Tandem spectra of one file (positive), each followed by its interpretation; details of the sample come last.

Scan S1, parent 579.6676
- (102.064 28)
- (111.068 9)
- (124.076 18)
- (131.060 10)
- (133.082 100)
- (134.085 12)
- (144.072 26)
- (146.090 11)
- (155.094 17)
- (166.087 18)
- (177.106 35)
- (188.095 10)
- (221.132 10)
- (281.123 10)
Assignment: By mass alone: 124.076 C7H10NO+, 102.064 C3H8N3O+. tR 3.0 min.

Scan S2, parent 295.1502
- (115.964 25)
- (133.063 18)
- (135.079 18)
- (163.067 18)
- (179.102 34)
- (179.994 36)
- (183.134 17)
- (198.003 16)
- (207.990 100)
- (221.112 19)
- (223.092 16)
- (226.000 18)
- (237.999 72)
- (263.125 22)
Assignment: No annotation. tR 3.1 min.

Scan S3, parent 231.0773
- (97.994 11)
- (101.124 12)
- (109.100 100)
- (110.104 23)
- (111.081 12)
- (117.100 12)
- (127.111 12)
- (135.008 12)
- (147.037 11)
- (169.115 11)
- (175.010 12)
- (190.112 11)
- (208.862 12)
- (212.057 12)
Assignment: By mass alone: 111.081 C7H11O+. Formula candidates: C10H16O4P+ (score 0.09, explains 36%). tR 3.7 min.

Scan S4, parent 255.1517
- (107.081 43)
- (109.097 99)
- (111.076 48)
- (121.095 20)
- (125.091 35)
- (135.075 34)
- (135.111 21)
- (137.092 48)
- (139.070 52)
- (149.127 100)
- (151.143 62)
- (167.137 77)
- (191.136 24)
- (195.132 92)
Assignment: Precursor loses CH2O2 + H2O to 191.136. By mass alone: 121.095 C4H13N2O2+. tR 4.0 min.

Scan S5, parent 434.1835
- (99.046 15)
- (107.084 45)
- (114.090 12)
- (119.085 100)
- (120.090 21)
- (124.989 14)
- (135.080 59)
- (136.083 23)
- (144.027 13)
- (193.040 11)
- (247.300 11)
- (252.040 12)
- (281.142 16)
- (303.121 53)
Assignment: By mass alone: 119.085 C9H11+. Formula candidates: C21H29N3O5P+ (score 0.13, explains 88%). tR 5.0 min.

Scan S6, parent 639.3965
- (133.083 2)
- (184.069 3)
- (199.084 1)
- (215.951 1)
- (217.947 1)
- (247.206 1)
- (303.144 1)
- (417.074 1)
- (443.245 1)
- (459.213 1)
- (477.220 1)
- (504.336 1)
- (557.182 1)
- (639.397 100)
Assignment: Best ion formula, uncertain: C30H60N2O10P+. This scan alone may not settle the call. tR 6.7 min.

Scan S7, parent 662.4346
- (124.997 13)
- (161.131 9) C12H17+
- (184.073 100) C5H15NO4P+
- (321.260 9) C17H37O5+
- (345.251 9) C19H38O3P+
- (361.202 10)
- (376.873 12)
- (377.190 9) C14H34O9P+
- (388.234 9)
- (408.282 9) C20H43NO5P+
- (478.330 14)
- (495.380 9)
- (622.027 13)
- (662.430 18) precursor
Assignment: Best ion formula, uncertain: C34H65NO9P+. (p = 0.56). tR 7.4 min.

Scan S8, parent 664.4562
- (155.005 6)
- (184.072 100) C5H15NO4P+
- (184.103 11)
- (313.167 7)
- (341.303 8) C21H41O3+
- (354.827 6)
- (423.217 7)
- (463.917 6)
- (475.254 6)
- (481.387 35)
- (482.408 14)
- (504.355 7)
- (622.028 13)
- (664.451 12) precursor
Assignment: Best ion formula, uncertain: C34H67NO9P+. This scan alone may not settle the call. (p = 0.76). tR 7.8 min.

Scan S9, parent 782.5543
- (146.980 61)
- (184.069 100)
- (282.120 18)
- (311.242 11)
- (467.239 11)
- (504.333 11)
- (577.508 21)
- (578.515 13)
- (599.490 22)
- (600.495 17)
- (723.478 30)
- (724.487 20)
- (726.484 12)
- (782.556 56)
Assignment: Precursor loses C4H8 to 726.484, C3H9N to 723.478. tR 7.9 min.

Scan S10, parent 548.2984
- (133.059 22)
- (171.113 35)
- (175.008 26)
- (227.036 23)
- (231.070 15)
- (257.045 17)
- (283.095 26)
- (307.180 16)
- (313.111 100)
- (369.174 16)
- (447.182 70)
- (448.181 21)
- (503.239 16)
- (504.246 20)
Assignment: Best ion formula, uncertain: C26H47NO9P+. This scan alone may not settle the call. tR 8.7 min.

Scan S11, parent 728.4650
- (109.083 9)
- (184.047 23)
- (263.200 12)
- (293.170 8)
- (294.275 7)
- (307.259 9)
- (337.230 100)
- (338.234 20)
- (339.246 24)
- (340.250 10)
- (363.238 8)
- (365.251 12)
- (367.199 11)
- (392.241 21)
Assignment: No annotation. tR 9.7 min.

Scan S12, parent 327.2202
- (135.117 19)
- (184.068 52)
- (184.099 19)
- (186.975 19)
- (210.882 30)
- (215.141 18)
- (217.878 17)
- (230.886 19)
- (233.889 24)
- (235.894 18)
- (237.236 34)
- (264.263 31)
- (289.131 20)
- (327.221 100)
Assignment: By mass alone: 135.117 C10H15+. tR 9.9 min.

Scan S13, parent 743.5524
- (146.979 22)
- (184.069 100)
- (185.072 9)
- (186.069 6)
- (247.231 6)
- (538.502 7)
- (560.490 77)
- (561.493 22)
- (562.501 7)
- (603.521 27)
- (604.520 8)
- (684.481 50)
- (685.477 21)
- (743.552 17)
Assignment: Best ion formula, uncertain: C42H80O8P+. Another ion of the same compound would help confirm this. Some main peaks are unassigned, so the spectrum may be mixed. tR 10.2 min.

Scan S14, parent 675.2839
- (124.992 2)
- (171.007 2)
- (184.063 34)
- (222.133 2)
- (311.236 3)
- (331.034 2)
- (337.174 3)
- (451.772 2)
- (619.217 4) C23H35N6O14+
- (643.252 3) C26H39N6O13+
- (644.279 2)
- (646.267 2)
- (657.284 2)
- (675.283 100) precursor
Assignment: Best ion formula, uncertain: C27H43N6O14+. This spectrum alone may not be enough to confirm it. (p = 0.67). tR 10.4 min.

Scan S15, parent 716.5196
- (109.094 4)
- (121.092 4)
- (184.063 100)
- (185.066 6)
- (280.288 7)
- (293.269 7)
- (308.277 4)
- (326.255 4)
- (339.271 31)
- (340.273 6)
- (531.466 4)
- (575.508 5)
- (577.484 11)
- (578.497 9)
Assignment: Best ion formula, uncertain: C39H75NO8P+. (p = 0.59). tR 10.7 min.

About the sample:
Species: Homo sapiens
Mass spectrometer: maXis
Method: organic extract, maXis
Material: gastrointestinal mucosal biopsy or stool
Dataset: Human dataset
